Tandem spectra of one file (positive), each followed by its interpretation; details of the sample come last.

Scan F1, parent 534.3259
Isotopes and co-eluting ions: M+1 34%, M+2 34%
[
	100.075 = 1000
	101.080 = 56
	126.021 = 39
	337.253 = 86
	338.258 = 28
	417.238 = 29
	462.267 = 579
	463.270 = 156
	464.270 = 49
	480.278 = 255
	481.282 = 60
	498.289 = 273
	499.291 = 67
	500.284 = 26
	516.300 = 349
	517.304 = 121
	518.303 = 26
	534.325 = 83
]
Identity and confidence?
Tentatively Taurocholic acid, CC(CCC(=O)NCCS(=O)(=O)O)C1CCC2C3C(O)CC4CC(O)CCC4(C)C3CC(O)C12C or a related isomer (C26H45NO7S, [M+NH4]+). Likely class: Steroids and steroid derivatives. The selected precursor is its M+1 isotope peak. (p = 0.66). Eluted at 213 s. Collision energy 20.

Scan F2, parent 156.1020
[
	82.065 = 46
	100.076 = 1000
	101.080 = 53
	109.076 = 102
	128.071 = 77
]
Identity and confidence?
Likely formula C8H13NO2 ([M+H]+, ion C8H14NO2+). (p = 0.80). Eluted at 217 s. Collision energy 20.
Fragment ions: 128.071 = C6H10NO2+ | 100.076 = C5H10NO+ | 82.065 = C5H8N+

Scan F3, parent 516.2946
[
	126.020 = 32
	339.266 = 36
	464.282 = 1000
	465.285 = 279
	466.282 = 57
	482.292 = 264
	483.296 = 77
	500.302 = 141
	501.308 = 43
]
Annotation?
Best ion formula, uncertain: C26H46NO7S+. Another ion of the same compound would help confirm this. Eluted at 217 s. Collision energy 20.

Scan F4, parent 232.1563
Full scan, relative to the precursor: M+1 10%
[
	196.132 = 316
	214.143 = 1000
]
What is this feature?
The ion is C11H22NO4+. A better scan would help confirm this. (p = 0.98). Eluted at 223 s. Collision energy 20.
Fragment ions: 214.143 = C11H20NO3+ | 196.132 = C11H18NO2+

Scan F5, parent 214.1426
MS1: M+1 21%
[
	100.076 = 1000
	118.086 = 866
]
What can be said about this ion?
Best ion formula, uncertain: C11H20NO3+. Another ion of the same compound would help confirm this. (p = 0.67). Eluted at 223 s. Collision energy 20.
Fragment ions: 118.086 = C5H12NO2+ | 100.076 = C5H10NO+

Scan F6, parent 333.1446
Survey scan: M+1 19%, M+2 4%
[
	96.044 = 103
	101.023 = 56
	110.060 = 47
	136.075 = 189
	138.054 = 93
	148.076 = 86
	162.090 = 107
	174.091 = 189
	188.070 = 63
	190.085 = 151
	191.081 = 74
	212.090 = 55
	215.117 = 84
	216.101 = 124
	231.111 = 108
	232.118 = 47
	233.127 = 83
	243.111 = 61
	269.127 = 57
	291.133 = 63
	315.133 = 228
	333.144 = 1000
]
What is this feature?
Best ion formula, uncertain: C17H21N2O5+. (p = 0.88). Eluted at 235 s. Collision energy 20.
Fragment ions: 333.144 = C17H21N2O5+ (precursor) | 315.133 = C17H19N2O4+ | 291.133 = C15H19N2O4+ | 269.127 = C16H17N2O2+ | 243.111 = C14H15N2O2+ | 233.127 = C13H17N2O2+ | 231.111 = C13H15N2O2+ | 216.101 = C13H14NO2+ | 215.117 = C13H15N2O+ | 212.090 = C10H14NO4+ | 191.081 = C10H11N2O2+ | 190.085 = C11H12NO2+ | 188.070 = C11H10NO2+ | 174.091 = C11H12NO+ | 162.090 = C10H12NO+ | 148.076 = C9H10NO+ | 138.054 = C7H8NO2+ | 136.075 = C8H10NO+ | 110.060 = C6H8NO+ | 101.023 = C4H5O3+ | 96.044 = C5H6NO+

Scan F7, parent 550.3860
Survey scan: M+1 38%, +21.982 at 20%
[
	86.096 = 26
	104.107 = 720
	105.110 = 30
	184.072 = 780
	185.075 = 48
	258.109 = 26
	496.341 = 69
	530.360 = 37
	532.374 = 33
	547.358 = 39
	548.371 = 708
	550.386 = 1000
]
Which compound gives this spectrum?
A weak lead: LPC 20:1, C28H56NO7P, [M+H]+. The call may need more than this one scan. (p = 0.61). Eluted at 263 s. Collision energy 20.
Fragment ions: 550.386 = C28H57NO7P+ (precursor) | 532.374 = C28H55NO6P+ | 496.341 = C24H51NO7P+ | 184.072 = C5H15NO4P+ | 104.107 = C5H14NO+

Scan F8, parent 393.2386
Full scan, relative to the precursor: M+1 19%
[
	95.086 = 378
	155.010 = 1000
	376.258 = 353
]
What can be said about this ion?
Tentatively CPA(16:0/0:0), CCCCCCCCCCCCCCCC(=O)OCC1COP(=O)(O)O1 or a related isomer (C19H37O6P, [M+H]+). (p = 0.66). Eluted at 271 s. Collision energy 20.
Fragment ions: 155.010 = C3H8O5P+ | 95.086 = C7H11+
Candidates for C19H37O6P [M+H]+, with the chance of each: CPA(16:0/0:0), CCCCCCCCCCCCCCCC(=O)OCC1COP(=O)(O)O1: 0.66 | other: 0.34

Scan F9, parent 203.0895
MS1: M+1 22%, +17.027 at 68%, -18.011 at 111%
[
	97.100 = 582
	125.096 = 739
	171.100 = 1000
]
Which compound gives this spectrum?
Best ion formula, uncertain: C9H15O5+. Another ion of the same compound would help confirm this. (p = 0.61). Eluted at 283 s. Collision energy 20.
Fragment ions: 125.096 = C8H13O+ | 97.100 = C7H13+

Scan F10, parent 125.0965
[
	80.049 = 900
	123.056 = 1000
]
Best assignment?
Best ion formula, uncertain: C8H13O+. May be an in-source fragment. Some main peaks are unassigned, so the spectrum may be mixed. Eluted at 289 s. Collision energy 20.

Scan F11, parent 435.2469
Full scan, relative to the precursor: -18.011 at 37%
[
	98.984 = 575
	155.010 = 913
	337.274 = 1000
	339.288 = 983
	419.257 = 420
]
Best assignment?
Likely the lipid LPA 18:2 (C21H39O7P, [M+H]+). (p = 0.84). Eluted at 291 s. Collision energy 20.
Fragment ions: 339.288 = C21H39O3+ | 337.274 = C21H37O3+ | 155.010 = C3H8O5P+ | 98.984 = H4O4P+

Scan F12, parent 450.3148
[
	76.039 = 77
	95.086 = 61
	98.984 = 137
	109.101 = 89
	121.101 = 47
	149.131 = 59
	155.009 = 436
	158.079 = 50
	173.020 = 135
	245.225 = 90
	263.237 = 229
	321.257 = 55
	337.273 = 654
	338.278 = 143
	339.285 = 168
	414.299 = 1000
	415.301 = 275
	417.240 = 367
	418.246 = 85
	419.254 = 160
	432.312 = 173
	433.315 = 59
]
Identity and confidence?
Tentatively Glycoursodeoxycholic acid, CC(CCC(=O)NCC(=O)O)C1CCC2C3C(O)CC4CC(O)CCC4(C)C3CCC12C or a related isomer (C26H43NO5, [M+H]+). (p = 0.65). Eluted at 299 s. Collision energy 20.
Fragment ions: 432.312 = C26H42NO4+ | 414.299 = C26H40NO3+ | 339.285 = C21H39O3+ | 337.273 = C21H37O3+ | 321.257 = C24H33+ | 263.237 = C18H31O+ | 245.225 = C18H29+ | 158.079 = C7H12NO3+ | 149.131 = C11H17+ | 121.101 = C9H13+ | 109.101 = C8H13+ | 95.086 = C7H11+ | 76.039 = C2H6NO2+
Candidates for C26H43NO5 [M+H]+, with the chance of each: Glycoursodeoxycholic acid, CC(CCC(=O)NCC(=O)O)C1CCC2C3C(O)CC4CC(O)CCC4(C)C3CCC12C: 0.07 | glycodeoxycholic acid, CC(CCC(=O)NCC(=O)O)C1CCC2C3CCC4CC(O)CCC4(C)C3CC(O)C12C: 0.07 | other: 0.86

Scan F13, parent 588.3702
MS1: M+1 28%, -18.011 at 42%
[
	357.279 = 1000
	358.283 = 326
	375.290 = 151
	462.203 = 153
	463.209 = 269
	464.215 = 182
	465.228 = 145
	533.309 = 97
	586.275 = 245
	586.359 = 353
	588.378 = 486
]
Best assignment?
Best ion formula, uncertain: C30H52NO10+. The selected precursor is its M+2 isotope peak. (p = 0.51). Eluted at 351 s. Collision energy 20.

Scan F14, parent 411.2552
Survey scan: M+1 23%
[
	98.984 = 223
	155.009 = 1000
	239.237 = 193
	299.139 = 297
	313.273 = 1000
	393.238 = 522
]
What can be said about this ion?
A weak lead: LPA 16:0, C19H39O7P, [M+H]+. (p = 0.51). Eluted at 355 s. Collision energy 20.
Fragment ions: 393.238 = C19H38O6P+ | 313.273 = C19H37O3+ | 239.237 = C16H31O+ | 155.009 = C3H8O5P+ | 98.984 = H4O4P+

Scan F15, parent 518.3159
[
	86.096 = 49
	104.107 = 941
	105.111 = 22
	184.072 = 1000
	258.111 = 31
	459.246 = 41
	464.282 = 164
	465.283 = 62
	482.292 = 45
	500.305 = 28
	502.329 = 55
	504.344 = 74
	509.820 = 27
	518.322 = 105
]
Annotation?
Likely formula C26H48NO7P ([M+H]+, ion C26H49NO7P+). (p = 0.87). Eluted at 402 s. Collision energy 20.
Fragment ions: 518.322 = C26H49NO7P+ (precursor) | 459.246 = C23H40O7P+ | 184.072 = C5H15NO4P+ | 104.107 = C5H14NO+ | 86.096 = C5H12N+

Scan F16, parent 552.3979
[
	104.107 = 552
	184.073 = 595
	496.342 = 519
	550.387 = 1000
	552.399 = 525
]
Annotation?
Best ion formula, uncertain: C28H59NO7P+. (p = 0.57). Eluted at 405 s. Collision energy 20.
Fragment ions: 552.399 = C28H59NO7P+ (precursor) | 496.342 = C24H51NO7P+ | 184.073 = C5H15NO4P+ | 104.107 = C5H14NO+

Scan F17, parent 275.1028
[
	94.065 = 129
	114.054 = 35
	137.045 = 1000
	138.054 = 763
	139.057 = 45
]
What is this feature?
Best ion formula, uncertain: C14H15N2O4+. Another ion of the same compound would help confirm this. (p = 0.56). Eluted at 423 s. Collision energy 20.
Fragment ions: 138.054 = C7H8NO2+ | 94.065 = C6H8N+

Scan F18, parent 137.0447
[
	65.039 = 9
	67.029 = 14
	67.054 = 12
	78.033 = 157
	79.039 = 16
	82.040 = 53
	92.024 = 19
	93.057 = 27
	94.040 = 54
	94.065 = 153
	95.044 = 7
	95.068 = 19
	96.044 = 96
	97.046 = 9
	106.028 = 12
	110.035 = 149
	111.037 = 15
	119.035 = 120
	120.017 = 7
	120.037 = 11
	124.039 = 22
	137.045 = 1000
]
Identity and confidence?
Likely formula C5H4N4O ([M+H]+, ion C5H5N4O+). (p = 0.95). Eluted at 424 s. Collision energy 20.
Fragment ions: 137.045 = C5H5N4O+ (precursor) | 119.035 = C5H3N4+ | 110.035 = C4H4N3O+ | 94.040 = C4H4N3+ | 92.024 = C4H2N3+ | 82.040 = C3H4N3+ | 67.029 = C3H3N2+
Candidates for C5H4N4O [M+H]+, with the chance of each: Hypoxanthine, Oc1ncnc2nc[nH]c12: 0.22 | Allopurinol, Oc1ncnc2n[nH]cc12: 0.07 | other: 0.71

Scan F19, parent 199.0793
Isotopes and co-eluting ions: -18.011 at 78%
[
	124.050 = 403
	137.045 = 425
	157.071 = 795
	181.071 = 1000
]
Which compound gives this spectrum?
[M+H]+ of C7H10N4O3; best candidate, uncertain: 5-Acetylamino-6-amino-3-methyluracil, CC(=O)Nc1c(N)[nH]c(=O)n(C)c1=O. (p = 0.58). Eluted at 438 s. Collision energy 20.
Fragment ions: 181.071 = C7H9N4O2+ | 157.071 = C5H9N4O2+ | 137.045 = C5H5N4O+ | 124.050 = C5H6N3O+
Candidates for C7H10N4O3 [M+H]+, with the chance of each: 5-Acetylamino-6-amino-3-methyluracil, CC(=O)Nc1c(N)[nH]c(=O)n(C)c1=O: 0.58 | 6-amino-5[N-methylformylamino]-1-methyluracil, CC(=O)Nc1c(O)nc(=O)n(C)c1N: 0.06 | other: 0.36

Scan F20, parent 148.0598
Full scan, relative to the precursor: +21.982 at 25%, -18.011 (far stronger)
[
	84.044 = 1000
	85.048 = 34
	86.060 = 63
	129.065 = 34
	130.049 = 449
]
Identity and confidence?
Likely formula C5H9NO4 ([M+H]+, ion C5H10NO4+). (p = 0.77). Eluted at 457 s. Collision energy 20.
Fragment ions: 130.049 = C5H8NO3+ | 86.060 = C4H8NO+ | 84.044 = C4H6NO+
Candidates for C5H9NO4 [M+H]+, with the chance of each: glutamic acid, NC(CCC(=O)O)C(=O)O: 0.42 | 4-Hydroxyglutamate semialdehyde, NC(CC(O)C=O)C(=O)O: 0.09 | other: 0.49

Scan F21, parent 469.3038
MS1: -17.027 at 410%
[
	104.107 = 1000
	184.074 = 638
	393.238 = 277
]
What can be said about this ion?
Best ion formula, uncertain: C21H46N2O7P+. Another ion of the same compound would help confirm this. (p = 0.72). Eluted at 459 s. Collision energy 20.
Fragment ions: 393.238 = C19H38O6P+ | 104.107 = C5H14NO+

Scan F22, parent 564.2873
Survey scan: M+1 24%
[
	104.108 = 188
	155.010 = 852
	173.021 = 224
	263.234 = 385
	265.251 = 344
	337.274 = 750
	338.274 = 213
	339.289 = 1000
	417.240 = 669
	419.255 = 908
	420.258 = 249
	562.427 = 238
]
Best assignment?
Tentatively CCCCCC=CCC=CCCCCCCCC(=O)OCC(O)COP(=O)(O)OCC(NC(C)=O)C(=O)O or a related isomer (C26H46NO10P, [M+H]+). A better scan would help confirm this. (p = 0.54). Eluted at 461 s. Collision energy 20.
Fragment ions: 419.255 = C21H40O6P+ | 417.240 = C21H38O6P+ | 339.289 = C21H39O3+ | 337.274 = C21H37O3+ | 265.251 = C18H33O+ | 263.234 = C18H31O+ | 155.010 = C3H8O5P+ | 104.108 = C5H14NO+
Candidates for C26H46NO10P [M+H]+, with the chance of each: CCCCCC=CCC=CCCCCCCCC(=O)OCC(O)COP(=O)(O)OCC(NC(C)=O)C(=O)O: 0.54 | other: 0.46

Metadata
Source: Homo sapiens
MS platform: Bruker Impact II QqTOF
Study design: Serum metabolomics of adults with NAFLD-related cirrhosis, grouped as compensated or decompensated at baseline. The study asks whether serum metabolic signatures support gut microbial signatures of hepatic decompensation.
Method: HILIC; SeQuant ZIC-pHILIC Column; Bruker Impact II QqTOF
Clinical group: decompensated NAFLD-related cirrhosis
Material: serum
Sample: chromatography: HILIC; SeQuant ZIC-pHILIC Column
Project: Cirrhosis-related metabolomics study
